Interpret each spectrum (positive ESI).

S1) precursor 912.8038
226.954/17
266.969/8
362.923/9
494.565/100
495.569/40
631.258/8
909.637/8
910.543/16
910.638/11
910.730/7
Tentative composition C58H106NO6+. Elutes at 11.6 min.
Peaks:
  494.565 C34H72N+

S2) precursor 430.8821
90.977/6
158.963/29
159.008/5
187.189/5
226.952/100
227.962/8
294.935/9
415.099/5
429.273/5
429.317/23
Likely inorganic or metal-containing ion. A better scan would help confirm this. Elutes at 12.0 min.

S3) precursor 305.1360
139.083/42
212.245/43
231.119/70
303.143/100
Tentative composition C15H22NaO5+. Elutes at 12.2 min.

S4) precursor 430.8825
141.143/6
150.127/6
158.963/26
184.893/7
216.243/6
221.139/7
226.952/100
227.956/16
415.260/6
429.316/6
Likely inorganic or metal-containing ion. Elutes at 12.5 min.

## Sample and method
Source: Cyanobacteria
Mass spectrometer: maXis
Preparation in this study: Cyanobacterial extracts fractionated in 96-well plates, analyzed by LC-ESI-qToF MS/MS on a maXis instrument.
This injection: method: LC-ESI-qToF MS/MS, maXis
Dataset: Cyanobacteria
